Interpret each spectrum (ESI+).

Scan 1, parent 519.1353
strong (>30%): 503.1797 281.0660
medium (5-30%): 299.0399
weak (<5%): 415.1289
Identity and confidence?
Reads as siloxane background ion. A better scan would help confirm this. Retention time: 55.7 min.

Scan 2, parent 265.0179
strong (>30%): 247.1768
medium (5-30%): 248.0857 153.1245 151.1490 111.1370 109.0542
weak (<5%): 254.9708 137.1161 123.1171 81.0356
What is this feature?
Reads as inorganic or metal-containing ion. A better scan would help confirm this. Retention time: 55.7 min.

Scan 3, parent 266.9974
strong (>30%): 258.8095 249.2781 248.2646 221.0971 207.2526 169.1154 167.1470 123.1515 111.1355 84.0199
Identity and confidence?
Reads as inorganic or metal-containing ion. A better scan would help confirm this. Retention time: 55.7 min.

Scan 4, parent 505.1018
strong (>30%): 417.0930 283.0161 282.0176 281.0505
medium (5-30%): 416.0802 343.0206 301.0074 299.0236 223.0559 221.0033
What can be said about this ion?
Reads as siloxane background ion. A better scan would help confirm this. Retention time: 55.7 min.

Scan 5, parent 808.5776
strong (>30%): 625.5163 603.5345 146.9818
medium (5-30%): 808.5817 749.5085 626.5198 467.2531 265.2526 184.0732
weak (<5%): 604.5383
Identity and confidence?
Ion formula probably C44H84NNaO8P+. A better scan would help confirm this. Retention time: 55.8 min.
Annotated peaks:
808.5817 C44H84NNaO8P+ (precursor)
749.5085 C41H75NaO8P+ loss of C3H9N
603.5345 C39H71O4+
467.2531 C23H41NaO6P+
265.2526 C18H33O+
146.9818 C2H5NaO4P+

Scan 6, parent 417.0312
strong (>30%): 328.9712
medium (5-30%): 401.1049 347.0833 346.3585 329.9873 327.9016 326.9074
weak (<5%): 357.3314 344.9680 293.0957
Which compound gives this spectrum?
Reads as inorganic or metal-containing ion. A better scan would help confirm this. Retention time: 55.8 min.

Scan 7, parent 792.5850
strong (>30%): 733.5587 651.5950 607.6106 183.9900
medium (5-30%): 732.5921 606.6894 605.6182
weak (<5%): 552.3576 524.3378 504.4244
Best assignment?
Ion formula probably C46H83NO7P+. A better scan would help confirm this. Retention time: 55.8 min.

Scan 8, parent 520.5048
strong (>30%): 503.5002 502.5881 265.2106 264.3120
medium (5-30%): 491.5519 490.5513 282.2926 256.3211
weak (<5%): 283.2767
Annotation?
Ion formula C34H66NO2+; adduct and structure open. A better scan would help confirm this. Much of the strong signal is not assigned to this ion. Retention time: 55.9 min.

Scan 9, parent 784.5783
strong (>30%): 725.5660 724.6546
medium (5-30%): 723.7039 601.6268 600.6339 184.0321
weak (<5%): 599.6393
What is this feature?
Ion formula probably C44H83NO8P+. A better scan would help confirm this. Much of the strong signal is not assigned to this ion. Retention time: 55.9 min.

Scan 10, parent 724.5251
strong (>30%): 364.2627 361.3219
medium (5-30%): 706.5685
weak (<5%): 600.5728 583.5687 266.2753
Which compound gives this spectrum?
Ion formula probably C41H75NO7P+. Class: Glycerophospholipids. Retention time: 55.9 min.
Annotated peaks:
364.2627 C25H34NO+

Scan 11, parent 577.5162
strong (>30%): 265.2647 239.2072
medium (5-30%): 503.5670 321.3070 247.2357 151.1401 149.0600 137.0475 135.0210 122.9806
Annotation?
Ion formula C37H69O4+; adduct and structure open. A better scan would help confirm this. Retention time: 56.0 min.

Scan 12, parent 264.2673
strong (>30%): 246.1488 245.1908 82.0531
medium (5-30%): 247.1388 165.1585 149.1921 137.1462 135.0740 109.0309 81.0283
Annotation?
Ion formula probably C18H34N+. This ion alone may not settle the call. Retention time: 56.0 min.

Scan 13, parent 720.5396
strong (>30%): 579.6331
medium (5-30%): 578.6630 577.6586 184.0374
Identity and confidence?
Ion formula probably C39H77NO8P+. What was isolated is the M+2 isotope of that ion. Retention time: 56.0 min.

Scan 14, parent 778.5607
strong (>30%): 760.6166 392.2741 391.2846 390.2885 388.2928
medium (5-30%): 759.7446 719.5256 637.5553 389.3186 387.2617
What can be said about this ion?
Ion formula probably C45H79NO7P+. What was isolated is the M+2 isotope of that ion. Retention time: 56.1 min.

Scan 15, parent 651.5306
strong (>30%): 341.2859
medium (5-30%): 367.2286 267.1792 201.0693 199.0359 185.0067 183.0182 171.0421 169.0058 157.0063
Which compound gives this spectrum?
Ion formula C43H71O4+; adduct and structure open. A better scan would help confirm this. Retention time: 56.2 min.

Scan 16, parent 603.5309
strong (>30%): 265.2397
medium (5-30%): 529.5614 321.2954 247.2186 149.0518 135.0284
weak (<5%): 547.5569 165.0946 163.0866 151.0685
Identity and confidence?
Ion formula probably C39H71O4+. A better scan would help confirm this. Much of the strong signal is not assigned to this ion. Retention time: 56.4 min.

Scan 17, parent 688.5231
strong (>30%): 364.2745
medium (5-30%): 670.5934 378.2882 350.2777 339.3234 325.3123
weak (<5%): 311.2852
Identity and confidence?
C38H75NO7P+; most likely C38H74NO7P as [M+H]+. No structure assigned. Class: Glycerophospholipids. A better scan would help confirm this. Retention time: 56.4 min.

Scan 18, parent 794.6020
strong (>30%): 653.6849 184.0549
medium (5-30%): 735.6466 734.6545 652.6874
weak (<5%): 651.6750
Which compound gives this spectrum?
Ion formula probably C46H85NO7P+. Much of the strong signal is not assigned to this ion. Retention time: 56.6 min.

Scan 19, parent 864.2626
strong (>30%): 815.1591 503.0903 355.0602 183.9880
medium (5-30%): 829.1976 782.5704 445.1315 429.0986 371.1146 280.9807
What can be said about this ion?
Reads as siloxane background ion. A better scan would help confirm this. Retention time: 56.6 min.

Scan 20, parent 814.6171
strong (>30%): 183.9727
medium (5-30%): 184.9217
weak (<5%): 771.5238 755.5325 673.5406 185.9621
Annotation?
Ion formula probably C46H87NO8P+. What was isolated is the M+2 isotope of that ion. Retention time: 56.8 min.

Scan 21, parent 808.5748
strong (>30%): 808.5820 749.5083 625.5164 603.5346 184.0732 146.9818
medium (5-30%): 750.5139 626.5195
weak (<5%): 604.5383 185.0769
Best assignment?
Ion formula probably C44H84NNaO8P+. A better scan would help confirm this. Retention time: 56.8 min.
Annotated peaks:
808.5820 C44H84NNaO8P+ (precursor)
749.5083 C41H75NaO8P+ loss of C3H9N
603.5346 C39H71O4+
146.9818 C2H5NaO4P+

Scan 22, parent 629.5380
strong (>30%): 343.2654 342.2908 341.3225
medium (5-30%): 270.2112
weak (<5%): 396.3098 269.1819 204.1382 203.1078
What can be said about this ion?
Ion formula probably C41H71O4+. What was isolated is the M+2 isotope of that ion. Retention time: 56.8 min.

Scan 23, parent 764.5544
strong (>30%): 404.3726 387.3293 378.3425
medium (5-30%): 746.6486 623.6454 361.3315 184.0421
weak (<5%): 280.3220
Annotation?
Ion formula C44H79NO7P+; adduct and structure open. A better scan would help confirm this. Retention time: 57.0 min.

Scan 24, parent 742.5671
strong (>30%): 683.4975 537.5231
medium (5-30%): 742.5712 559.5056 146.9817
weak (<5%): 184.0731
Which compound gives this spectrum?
C40H82NNaO7P+; most likely C40H82NO7P as [M+Na]+. No structure assigned. Class: Glycerophospholipids. Retention time: 57.2 min.
Annotated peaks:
742.5712 C40H82NNaO7P+ (precursor)
683.4975 C37H73NaO7P+ loss of C3H9N
537.5231 C35H69O3+
146.9817 C2H5NaO4P+

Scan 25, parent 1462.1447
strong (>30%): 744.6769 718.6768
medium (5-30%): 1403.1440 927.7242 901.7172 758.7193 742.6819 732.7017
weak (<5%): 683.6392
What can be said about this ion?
Ion formula C80H164N2NaO14P2+; adduct and structure open. This ion alone may not settle the call. Much of the strong signal is not assigned to this ion. Retention time: 57.2 min.

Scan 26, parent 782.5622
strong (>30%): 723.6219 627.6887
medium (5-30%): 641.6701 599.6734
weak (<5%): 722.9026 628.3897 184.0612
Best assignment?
Ion formula C42H82NNaO8P+; adduct and structure open. A better scan would help confirm this. Much of the strong signal is not assigned to this ion. Retention time: 57.3 min.

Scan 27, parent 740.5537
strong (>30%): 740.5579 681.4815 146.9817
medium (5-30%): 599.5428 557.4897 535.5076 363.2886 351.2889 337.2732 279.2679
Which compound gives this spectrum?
C40H80NNaO7P+; most likely C40H80NO7P as [M+Na]+. No structure assigned. Class: Glycerophospholipids. Retention time: 57.3 min.
Annotated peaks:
740.5579 C40H80NNaO7P+ (precursor)
681.4815 C37H71NaO7P+ loss of C3H9N
557.4897 C35H66NaO3+ loss of C5H14NO4P
363.2886 C23H39O3+
351.2889 C22H39O3+
337.2732 C21H37O3+
279.2679 C19H35O+
146.9817 C2H5NaO4P+

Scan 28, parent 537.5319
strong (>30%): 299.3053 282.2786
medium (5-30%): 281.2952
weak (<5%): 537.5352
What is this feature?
[M+H]+ of C34H68N2O2; probably N-[2-(hexadecanoylamino)ethyl]hexadecanamide, CCCCCCCCCCCCCCCC(=O)NCCNC(=O)CCCCCCCCCCCCCCC or a near isomer. Class: Fatty Acyls. Retention time: 57.4 min.
Annotated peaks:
537.5352 C34H69N2O2+ (precursor)
299.3053 C18H39N2O+
282.2786 C18H36NO+
281.2952 C18H37N2+
Possible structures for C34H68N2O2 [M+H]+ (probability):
N-[2-(hexadecanoylamino)ethyl]hexadecanamide, CCCCCCCCCCCCCCCC(=O)NCCNC(=O)CCCCCCCCCCCCCCC (0.73)
2-hexyl-N-[2-(2-hexyldecanoylamino)ethyl]decanamide, CCCCCCCCC(CCCCCC)C(=O)NCCNC(=O)C(CCCCCC)CCCCCCCC (0.04)
not listed (0.23)

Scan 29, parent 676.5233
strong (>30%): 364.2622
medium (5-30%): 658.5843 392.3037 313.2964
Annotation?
Tentatively the lipid PE O-32:1 (C37H74NO7P, [M+H]+). Retention time: 57.4 min.

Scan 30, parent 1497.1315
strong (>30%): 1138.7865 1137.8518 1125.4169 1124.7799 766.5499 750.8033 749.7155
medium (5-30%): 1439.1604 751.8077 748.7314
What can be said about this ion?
Ion formula probably C82H164NO17P2+. A better scan would help confirm this. Much of the strong signal is not assigned to this ion. Retention time: 57.5 min.

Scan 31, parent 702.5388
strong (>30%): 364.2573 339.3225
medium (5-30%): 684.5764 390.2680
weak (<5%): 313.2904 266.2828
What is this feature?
Ion formula probably C39H77NO7P+. A better scan would help confirm this. Retention time: 57.5 min.

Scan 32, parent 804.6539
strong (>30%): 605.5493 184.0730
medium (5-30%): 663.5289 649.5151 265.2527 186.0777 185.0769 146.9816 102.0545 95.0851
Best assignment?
Small ions: 102.0545 C4H8NO2+, 95.0851 C7H11+. No confident formula. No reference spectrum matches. Retention time: 57.5 min.

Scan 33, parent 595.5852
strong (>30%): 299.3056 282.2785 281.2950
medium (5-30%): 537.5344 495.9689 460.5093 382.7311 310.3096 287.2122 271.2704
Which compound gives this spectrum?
Candidate ion formulas, none certain: C36H75N4O2+ (score 0.20, explains 54%). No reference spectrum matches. Retention time: 57.5 min.

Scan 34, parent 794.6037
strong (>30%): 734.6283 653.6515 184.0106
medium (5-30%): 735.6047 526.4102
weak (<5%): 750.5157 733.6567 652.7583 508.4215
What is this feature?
Ion formula probably C46H85NO7P+. A better scan would help confirm this. Retention time: 57.6 min.

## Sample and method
Organism or sample type: Homo sapiens
Mass spectrometer: LTQ Orbitrap Velos
Method: lipidomics, positive mode
Time: 3 hours
Material: Calu-3 2B4 cells
Treatment: MERS-CoV delta35 mutant infection
Study: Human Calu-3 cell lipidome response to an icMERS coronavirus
